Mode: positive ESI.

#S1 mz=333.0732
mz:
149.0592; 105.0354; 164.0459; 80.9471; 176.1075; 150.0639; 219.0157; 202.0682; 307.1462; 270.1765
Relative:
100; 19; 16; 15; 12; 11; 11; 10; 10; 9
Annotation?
Ion formula probably C18H14NaO5+. Another ion of the same compound would help confirm this. (p = 0.68). RT = 159 s

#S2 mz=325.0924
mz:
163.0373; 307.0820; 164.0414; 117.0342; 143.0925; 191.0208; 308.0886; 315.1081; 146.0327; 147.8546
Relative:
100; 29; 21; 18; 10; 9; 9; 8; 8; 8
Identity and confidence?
Neutral losses: H2O to 307.0820, C6H10O5 to 163.0373. Fragments: 307.0820 C15H15O7+, 117.0342 C8H5O+. Ion formula probably C15H17O8+. Much of the strong signal is not assigned to this ion. RT = 162 s

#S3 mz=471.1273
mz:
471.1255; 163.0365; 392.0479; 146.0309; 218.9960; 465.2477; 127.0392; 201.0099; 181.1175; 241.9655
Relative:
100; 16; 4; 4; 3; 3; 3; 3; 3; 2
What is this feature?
Ion formula probably C22H24NaO10+. Another ion of the same compound would help confirm this. RT = 163 s

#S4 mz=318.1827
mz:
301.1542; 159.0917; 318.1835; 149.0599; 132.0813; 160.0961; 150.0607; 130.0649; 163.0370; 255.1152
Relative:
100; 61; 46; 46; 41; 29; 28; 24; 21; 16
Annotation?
Neutral losses: NH3 to 301.1542. Fragments: 301.1542 C17H21N2O3+, 255.1152 C15H15N2O2+, 159.0917 C10H11N2+, 149.0599 C9H9O2+, 132.0813 C9H10N+, 130.0649 C9H8N+. Ion C17H24N3O3+, likely [M+H]+ of C17H23N3O3; structure open. Likely class: Carboxylic acids and derivatives. (p = 0.77). RT = 165 s.
Possible structures for C17H23N3O3 [M+H]+ (probability): tryptophylisoleucine, CCC(C)C(NC(=O)C(N)Cc1c[nH]c2ccccc12)C(=O)O 0.39; CC(C)CC(NC(=O)C(N)Cc1c[nH]c2ccccc12)C(=O)O 0.18; not listed 0.43

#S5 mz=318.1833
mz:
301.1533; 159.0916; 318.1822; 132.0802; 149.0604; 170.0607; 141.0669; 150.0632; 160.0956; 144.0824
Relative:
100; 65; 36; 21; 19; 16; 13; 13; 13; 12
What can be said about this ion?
Fragments: 301.1533 C17H21N2O3+, 159.0916 C10H11N2+. Ion C17H24N3O3+, likely [M+H]+ of C17H23N3O3; structure open. Likely class: Carboxylic acids and derivatives. (p = 0.77). RT = 168 s.
Possible structures for C17H23N3O3 [M+H]+ (probability): tryptophylisoleucine, CCC(C)C(NC(=O)C(N)Cc1c[nH]c2ccccc12)C(=O)O 0.30; CC(C)CC(NC(=O)C(N)Cc1c[nH]c2ccccc12)C(=O)O 0.17; not listed 0.53

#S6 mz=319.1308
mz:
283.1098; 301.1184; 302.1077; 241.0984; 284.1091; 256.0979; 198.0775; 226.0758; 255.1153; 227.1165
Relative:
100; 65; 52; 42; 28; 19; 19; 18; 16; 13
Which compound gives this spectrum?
Neutral losses: H2O to 301.1184, 2 H2O to 283.1098, CH2O2 + H2O to 255.1153. Main product ions: 301.1184 C16H17N2O4+, 283.1098 C16H15N2O3+, 256.0979 C15H14NO3+, 241.0984 C14H13N2O2+. Ion C16H19N2O5+, likely [M+H]+ of C16H18N2O5; structure open. (p = 0.82). RT = 171 s

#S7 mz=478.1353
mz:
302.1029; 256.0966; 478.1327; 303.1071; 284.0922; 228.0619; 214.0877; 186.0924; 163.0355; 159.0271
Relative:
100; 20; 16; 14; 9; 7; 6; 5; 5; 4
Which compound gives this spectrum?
Neutral losses: C6H8O6 to 302.1029. The ion is C22H24NO11+. A better scan would help confirm this. (p = 0.92). RT = 175 s

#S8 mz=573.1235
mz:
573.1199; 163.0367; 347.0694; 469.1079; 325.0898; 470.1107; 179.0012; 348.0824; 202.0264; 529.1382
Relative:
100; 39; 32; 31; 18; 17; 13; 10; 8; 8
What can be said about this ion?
Fragment formulas: 469.1079 C22H22NaO10+, 163.0367 C7H8NaO3+. Ion formula probably C25H26NaO14+. (p = 0.80). RT = 176 s.
Possible structures for C25H26O14 [M+Na]+ (probability): O=C(C=Cc1ccc(O)c(O)c1)OCC1OC(OC2OC=C(C(=O)O)C3CC=C(C(=O)O)C23)C(O)C(O)C1O 0.15; not listed 0.85

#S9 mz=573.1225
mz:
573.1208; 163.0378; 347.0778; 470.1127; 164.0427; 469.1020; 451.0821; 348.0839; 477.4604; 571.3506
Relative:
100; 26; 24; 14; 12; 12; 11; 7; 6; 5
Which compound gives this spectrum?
Fragment formulas: 469.1020 C20H21O13+, 451.0821 C18H20NaO12+, 347.0778 C17H15O8+. Ion formula probably C25H26NaO14+. (p = 0.53). RT = 177 s.
Possible structures for C25H26O14 [M+Na]+ (probability): O=C(C=Cc1ccc(O)c(O)c1)OCC1OC(OC2OC=C(C(=O)O)C3CC=C(C(=O)O)C23)C(O)C(O)C1O 0.12; not listed 0.88

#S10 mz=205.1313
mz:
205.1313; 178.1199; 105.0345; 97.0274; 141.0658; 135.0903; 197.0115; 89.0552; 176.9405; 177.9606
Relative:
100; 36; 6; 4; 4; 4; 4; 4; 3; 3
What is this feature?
Neutral losses: HCN to 178.1199. The ion is C10H18N2NaO+. A better scan would help confirm this. (p = 0.92). RT = 179 s

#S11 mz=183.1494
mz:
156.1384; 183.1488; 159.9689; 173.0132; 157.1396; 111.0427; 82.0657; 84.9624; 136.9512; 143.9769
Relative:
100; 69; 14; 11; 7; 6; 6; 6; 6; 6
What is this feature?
Neutral losses: HCN to 156.1384. Ion C10H19N2O+, likely [M+H]+ of C10H18N2O; structure open. A better scan would help confirm this. (p = 0.86). RT = 179 s

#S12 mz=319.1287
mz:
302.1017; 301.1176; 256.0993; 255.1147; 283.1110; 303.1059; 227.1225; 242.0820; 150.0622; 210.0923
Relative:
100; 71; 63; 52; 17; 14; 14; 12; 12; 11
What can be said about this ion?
Neutral losses: NH3 to 302.1017, H2O to 301.1176. Peaks explained: 302.1017 C16H16NO5+, 301.1176 C16H17N2O4+. Ion C16H19N2O5+, likely [M+H]+ of C16H18N2O5; structure open. (p = 0.83). RT = 179 s.
Possible structures for C16H18N2O5 [M+H]+ (probability): C=CC1=C(C)C(=O)NC1=CC1(O)NC(=O)C(CCC(=O)O)=C1C 0.16; C=CC1=C(C)C(=O)NC1(O)C=C1NC(=O)C(CCC(=O)O)=C1C 0.15; C=CC1=C(C)C(O)(C=C2NC(=O)C(CCC(=O)O)=C2C)NC1=O 0.12; C=CC1=C(C)C(=CC2(O)NC(=O)C(CCC(=O)O)=C2C)NC1=O 0.12; not listed 0.45

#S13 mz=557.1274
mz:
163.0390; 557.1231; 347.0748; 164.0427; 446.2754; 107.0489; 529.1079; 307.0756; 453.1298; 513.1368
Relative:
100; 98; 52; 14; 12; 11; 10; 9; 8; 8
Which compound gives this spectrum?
Assigned ions: 163.0390 C9H7O3+, 107.0489 C7H7O+. Ion formula probably C25H26NaO13+. (p = 0.85). RT = 180 s

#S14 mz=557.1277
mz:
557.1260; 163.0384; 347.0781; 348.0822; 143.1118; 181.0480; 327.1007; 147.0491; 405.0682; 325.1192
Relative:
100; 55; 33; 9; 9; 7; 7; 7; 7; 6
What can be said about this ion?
Main product ions: 347.0781 C17H15O8+, 163.0384 C9H7O3+. Ion formula probably C25H26NaO13+. (p = 0.53). RT = 181 s

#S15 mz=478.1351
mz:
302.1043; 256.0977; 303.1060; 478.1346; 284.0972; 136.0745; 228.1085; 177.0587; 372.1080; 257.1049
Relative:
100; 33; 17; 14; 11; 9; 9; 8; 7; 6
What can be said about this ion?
Neutral losses: C6H8O6 to 302.1043. The ion is C22H24NO11+. A better scan would help confirm this. (p = 0.92). RT = 181 s

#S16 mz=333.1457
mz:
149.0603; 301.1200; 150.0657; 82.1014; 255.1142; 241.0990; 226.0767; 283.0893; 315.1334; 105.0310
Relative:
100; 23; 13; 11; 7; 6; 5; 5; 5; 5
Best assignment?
Neutral losses: CH4O to 301.1200. Ion formula probably C17H21N2O5+. A better scan would help confirm this. (p = 0.72). RT = 182 s

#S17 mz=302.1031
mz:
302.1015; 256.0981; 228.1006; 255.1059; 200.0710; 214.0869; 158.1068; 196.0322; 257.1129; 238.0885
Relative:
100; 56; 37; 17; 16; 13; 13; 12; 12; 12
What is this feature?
Neutral losses: CH2O2 to 256.0981, CH2O2 + H2O to 238.0885, C2H2O3 to 228.1006. Assigned ions: 256.0981 C15H14NO3+, 228.1006 C14H14NO2+, 200.0710 C12H10NO2+. Ion formula probably C16H16NO5+. RT = 190 s

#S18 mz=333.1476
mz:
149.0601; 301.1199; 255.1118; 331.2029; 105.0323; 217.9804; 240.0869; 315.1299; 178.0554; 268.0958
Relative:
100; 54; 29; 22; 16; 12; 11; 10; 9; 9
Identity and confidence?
Neutral losses: CH4O to 301.1199. Ion C17H21N2O5+, likely [M+H]+ of C17H20N2O5; structure open. A better scan would help confirm this. (p = 0.85). RT = 192 s

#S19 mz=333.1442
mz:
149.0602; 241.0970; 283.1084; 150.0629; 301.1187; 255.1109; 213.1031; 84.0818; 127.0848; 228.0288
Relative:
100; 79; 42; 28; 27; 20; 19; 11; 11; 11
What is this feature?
Neutral losses: CH4O to 301.1187. Ion C17H21N2O5+, likely [M+H]+ of C17H20N2O5; structure open. A better scan would help confirm this. (p = 0.90). RT = 195 s

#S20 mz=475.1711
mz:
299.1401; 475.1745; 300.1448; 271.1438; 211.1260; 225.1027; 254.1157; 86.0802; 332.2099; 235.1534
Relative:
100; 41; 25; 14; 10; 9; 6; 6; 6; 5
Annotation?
Neutral losses: C6H8O6 to 299.1401. No formula scored well. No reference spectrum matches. RT = 201 s

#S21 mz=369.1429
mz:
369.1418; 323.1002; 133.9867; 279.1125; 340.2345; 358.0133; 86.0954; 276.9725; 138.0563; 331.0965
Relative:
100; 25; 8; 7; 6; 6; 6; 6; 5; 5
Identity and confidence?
Neutral losses: C2H6O to 323.1002. Fragments with one fitting formula: 86.0954 C5H12N+. No formula scored well. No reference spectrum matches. RT = 205 s

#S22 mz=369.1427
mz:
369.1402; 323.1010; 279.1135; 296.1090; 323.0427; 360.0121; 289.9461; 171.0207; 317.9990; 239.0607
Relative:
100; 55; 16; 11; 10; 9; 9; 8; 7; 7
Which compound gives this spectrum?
Neutral losses: C2H6O to 323.1010. No formula scored well. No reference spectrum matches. RT = 205 s

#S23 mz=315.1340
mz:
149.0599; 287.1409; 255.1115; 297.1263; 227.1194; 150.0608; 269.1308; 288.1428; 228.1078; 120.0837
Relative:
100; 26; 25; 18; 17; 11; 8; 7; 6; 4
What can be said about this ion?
Neutral losses: C2H4O2 to 255.1115. Fragment formulas: 287.1409 C16H19N2O3+, 269.1308 C16H17N2O2+, 255.1115 C15H15N2O2+, 227.1194 C14H15N2O+, 149.0599 C9H9O2+. Ion C17H19N2O4+, likely [M+H]+ of C17H18N2O4; structure open. (p = 0.75). RT = 206 s

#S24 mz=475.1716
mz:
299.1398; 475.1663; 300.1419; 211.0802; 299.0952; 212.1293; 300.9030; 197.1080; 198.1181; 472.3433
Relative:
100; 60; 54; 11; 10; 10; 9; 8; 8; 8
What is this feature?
Neutral losses: C6H8O6 to 299.1398. Candidate ion formulas, none certain: C23H27N2O9+ 0.11. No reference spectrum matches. RT = 206 s

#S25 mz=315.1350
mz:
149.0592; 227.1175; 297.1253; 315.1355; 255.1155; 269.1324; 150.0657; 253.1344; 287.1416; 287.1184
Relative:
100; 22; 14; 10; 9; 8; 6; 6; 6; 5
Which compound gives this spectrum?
Neutral losses: H2O to 297.1253. Peaks explained: 297.1253 C17H17N2O3+, 253.1344 C16H17N2O+, 227.1175 C14H15N2O+, 149.0592 C9H9O2+. Ion C17H19N2O4+, likely [M+H]+ of C17H18N2O4; structure open. (p = 0.75). RT = 207 s

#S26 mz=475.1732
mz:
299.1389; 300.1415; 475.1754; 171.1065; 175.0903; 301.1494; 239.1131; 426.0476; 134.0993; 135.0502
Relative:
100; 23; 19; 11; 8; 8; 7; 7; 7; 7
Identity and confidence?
Neutral losses: C6H8O6 to 299.1389. No formula scored well. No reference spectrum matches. RT = 207 s

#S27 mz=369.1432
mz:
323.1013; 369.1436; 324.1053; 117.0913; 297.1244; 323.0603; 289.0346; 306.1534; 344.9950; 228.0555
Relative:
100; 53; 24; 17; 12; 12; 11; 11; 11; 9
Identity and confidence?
Neutral losses: C2H6O to 323.1013. Ion formula probably C18H22N2NaO5+. Another ion of the same compound would help confirm this. (p = 0.75). RT = 212 s

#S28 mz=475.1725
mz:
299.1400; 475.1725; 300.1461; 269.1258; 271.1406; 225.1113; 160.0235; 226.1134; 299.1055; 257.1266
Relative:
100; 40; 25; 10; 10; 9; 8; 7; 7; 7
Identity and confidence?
Neutral losses: C6H8O6 to 299.1400. No formula scored well. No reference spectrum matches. RT = 214 s

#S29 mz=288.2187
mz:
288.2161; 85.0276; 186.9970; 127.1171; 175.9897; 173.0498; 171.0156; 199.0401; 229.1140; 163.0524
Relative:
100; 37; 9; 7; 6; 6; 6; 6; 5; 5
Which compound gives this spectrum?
The ion is C15H30NO4+. RT = 214 s

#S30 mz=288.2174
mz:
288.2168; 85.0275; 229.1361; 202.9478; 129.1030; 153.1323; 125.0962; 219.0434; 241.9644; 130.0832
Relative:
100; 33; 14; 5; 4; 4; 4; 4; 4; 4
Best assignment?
Assigned ions: 125.0962 C8H13O+, 85.0275 C4H5O2+. Ion formula probably C15H30NO4+. RT = 215 s

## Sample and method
Organism or sample type: Homo sapiens
Instrument: impact
Method: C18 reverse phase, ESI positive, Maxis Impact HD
Extract: ethanol-water (9:1)
Clinical group: healthy
Time: day 6
Material: feces
Project: Malawi Legume Study
